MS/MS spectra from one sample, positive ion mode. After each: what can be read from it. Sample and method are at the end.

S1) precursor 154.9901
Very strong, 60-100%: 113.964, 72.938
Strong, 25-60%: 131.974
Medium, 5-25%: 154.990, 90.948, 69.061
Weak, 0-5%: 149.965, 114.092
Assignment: Likely inorganic or metal-containing ion. RT = 10.1 min

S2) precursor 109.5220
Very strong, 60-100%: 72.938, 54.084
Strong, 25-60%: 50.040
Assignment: Likely inorganic or metal-containing ion. This scan alone may not settle the call. RT = 10.2 min

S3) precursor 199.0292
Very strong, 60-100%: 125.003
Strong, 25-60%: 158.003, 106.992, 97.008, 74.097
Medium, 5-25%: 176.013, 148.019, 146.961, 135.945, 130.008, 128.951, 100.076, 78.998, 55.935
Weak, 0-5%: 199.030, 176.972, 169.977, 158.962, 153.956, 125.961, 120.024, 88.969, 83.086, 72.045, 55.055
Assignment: No confident match or formula. RT = 10.2 min

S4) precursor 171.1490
Very strong, 60-100%: 171.149 [C9H19N2O+ precursor], 89.072 [C3H9N2O+ (loss of C6H10)], 72.045 [C3H6NO+ (loss of C6H13N)]
Strong, 25-60%: 148.019, 97.008, 55.055 [C4H7+]
Medium, 5-25%: 148.978, 130.967, 130.050, 130.008, 120.024, 84.045 [C4H6NO+ (loss of C5H13N)], 83.086 [C6H11+ (loss of C3H8N2O)], 78.998
Weak, 0-5%: 107.951, 107.086, 104.095, 100.113 [C6H14N+ (loss of C3H5NO)], 89.940, 50.899
Assignment: C9H19N2O+; most likely C9H18N2O as [M+H]+. No structure assigned. RT = 10.1 min.
Ranked candidates for C9H18N2O [M+H]+: 3-Cyclohexyl-1,1-dimethylurea, CN(C)C(=O)NC1CCCCC1 0.43; other 0.57

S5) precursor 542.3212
Very strong, 60-100%: 542.321 [C26H50NNaO7P+ precursor], 104.107 [C5H14NO+]
Strong, 25-60%: 86.097 [C5H12N+]
Medium, 5-25%: 483.248 [C23H41NaO7P+ (loss of C3H9N)], 337.274, 146.982 [C2H5NaO4P+], 95.086 [C7H11+], 81.070 [C6H9+], 71.074, 67.055 [C5H7+], 60.082 [C3H10N+], 55.055 [C4H7+]
Weak, 0-5%: 83.087, 69.071 [C5H9+], 58.066, 57.034, 56.050
Assignment: C26H50NNaO7P+; most likely C26H50NO7P as [M+Na]+. No structure assigned. Class: Glycerophospholipids. RT = 10.2 min

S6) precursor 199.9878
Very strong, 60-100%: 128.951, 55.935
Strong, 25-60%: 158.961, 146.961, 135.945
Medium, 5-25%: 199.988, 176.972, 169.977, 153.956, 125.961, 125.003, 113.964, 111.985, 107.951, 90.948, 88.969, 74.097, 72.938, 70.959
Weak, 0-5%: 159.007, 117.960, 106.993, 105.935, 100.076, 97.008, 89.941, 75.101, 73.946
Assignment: Likely inorganic or metal-containing ion. RT = 10.2 min

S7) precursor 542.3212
Very strong, 60-100%: 542.321 [C26H50NNaO7P+ precursor], 104.107 [C5H14NO+]
Strong, 25-60%: 86.097 [C5H12N+]
Medium, 5-25%: 483.247, 337.273 [C19H38NaO3+], 146.982 [C2H5NaO4P+], 95.086 [C7H11+], 81.070 [C6H9+], 71.074, 67.055 [C5H7+], 60.082 [C3H10N+], 55.055 [C4H7+]
Weak, 0-5%: 109.102, 93.070, 69.071, 57.034, 56.050
Assignment: C26H50NNaO7P+; most likely C26H50NO7P as [M+Na]+. No structure assigned. Class: Glycerophospholipids. RT = 10.1 min

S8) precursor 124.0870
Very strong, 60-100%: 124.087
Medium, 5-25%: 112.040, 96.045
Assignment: Ion formula probably C6H10N3+. RT = 10.2 min

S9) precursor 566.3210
Very strong, 60-100%: 566.321 [C28H50NNaO7P+ precursor], 104.107 [C5H14NO+]
Strong, 25-60%: 86.097 [C5H12N+]
Medium, 5-25%: 507.247, 146.982 [C2H5NaO4P+], 71.074, 67.055 [C5H7+], 60.082 [C3H10N+]
Weak, 0-5%: 194.194, 184.073, 105.070, 95.086, 91.055 [C7H7+], 81.071, 79.055, 58.066, 56.050
Assignment: C28H50NNaO7P+; most likely C28H50NO7P as [M+Na]+. No structure assigned. Class: Glycerophospholipids. RT = 10.1 min

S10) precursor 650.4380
Very strong, 60-100%: 184.073 [C5H15NO4P+]
Strong, 25-60%: 650.439 [C33H65NO9P+ precursor], 86.097 [C5H12N+]
Medium, 5-25%: 125.000 [C2H6O4P+], 60.082 [C3H10N+]
Weak, 0-5%: 104.107 [C5H14NO+], 98.985, 71.074
Assignment: Likely the lipid PC 25:1;O (C33H65NO9P, [M]+). RT = 10.1 min

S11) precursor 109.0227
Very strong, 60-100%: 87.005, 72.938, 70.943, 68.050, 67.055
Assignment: Likely inorganic or metal-containing ion. This scan alone may not settle the call. RT = 10.2 min

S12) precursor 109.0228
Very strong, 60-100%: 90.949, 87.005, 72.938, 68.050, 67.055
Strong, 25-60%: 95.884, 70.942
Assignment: Likely inorganic or metal-containing ion. This scan alone may not settle the call. RT = 10.1 min

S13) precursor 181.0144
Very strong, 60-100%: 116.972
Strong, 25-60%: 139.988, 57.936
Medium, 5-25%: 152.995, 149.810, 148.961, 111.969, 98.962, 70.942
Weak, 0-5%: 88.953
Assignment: Likely inorganic or metal-containing ion. RT = 10.2 min

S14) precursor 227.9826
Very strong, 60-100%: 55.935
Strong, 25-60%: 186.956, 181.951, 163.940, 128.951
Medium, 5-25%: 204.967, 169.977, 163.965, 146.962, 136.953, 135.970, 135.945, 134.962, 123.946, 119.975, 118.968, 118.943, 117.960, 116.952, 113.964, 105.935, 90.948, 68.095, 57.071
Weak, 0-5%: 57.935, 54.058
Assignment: Likely inorganic or metal-containing ion. RT = 10.1 min

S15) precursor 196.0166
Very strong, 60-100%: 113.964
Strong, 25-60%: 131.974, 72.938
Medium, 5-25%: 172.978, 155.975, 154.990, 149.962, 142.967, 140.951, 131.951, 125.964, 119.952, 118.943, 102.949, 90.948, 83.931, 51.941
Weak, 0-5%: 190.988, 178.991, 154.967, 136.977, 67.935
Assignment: Likely inorganic or metal-containing ion. RT = 10.1 min

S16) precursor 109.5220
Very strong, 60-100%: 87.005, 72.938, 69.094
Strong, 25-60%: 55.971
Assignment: Likely inorganic or metal-containing ion. This scan alone may not settle the call. RT = 10.1 min

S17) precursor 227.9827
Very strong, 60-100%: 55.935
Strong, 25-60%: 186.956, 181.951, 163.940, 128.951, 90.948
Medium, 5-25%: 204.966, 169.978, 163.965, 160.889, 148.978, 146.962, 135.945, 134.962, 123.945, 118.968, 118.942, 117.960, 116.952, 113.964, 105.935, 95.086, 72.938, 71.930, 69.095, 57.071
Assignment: Likely inorganic or metal-containing ion. RT = 10.2 min

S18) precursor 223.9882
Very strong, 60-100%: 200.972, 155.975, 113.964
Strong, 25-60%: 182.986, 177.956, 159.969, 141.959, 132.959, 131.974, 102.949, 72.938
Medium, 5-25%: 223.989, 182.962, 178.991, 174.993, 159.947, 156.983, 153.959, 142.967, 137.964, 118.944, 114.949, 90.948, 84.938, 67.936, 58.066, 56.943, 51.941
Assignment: Likely inorganic or metal-containing ion. RT = 10.2 min

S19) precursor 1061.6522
Very strong, 60-100%: 104.107 [C5H14NO+]
Strong, 25-60%: 483.248, 86.097 [C5H12N+]
Medium, 5-25%: 542.322, 146.982 [C2H5NaO4P+], 81.070 [C6H9+], 71.074, 67.055 [C5H7+], 60.082 [C3H10N+]
Weak, 0-5%: 337.274, 95.086, 69.071, 56.050, 55.055
Assignment: Ion formula probably C52H100N2NaO14P2+. RT = 10.1 min

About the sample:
Sample origin: Mus musculus domesticus
Instrument: Q Exactive
Material: serum
Data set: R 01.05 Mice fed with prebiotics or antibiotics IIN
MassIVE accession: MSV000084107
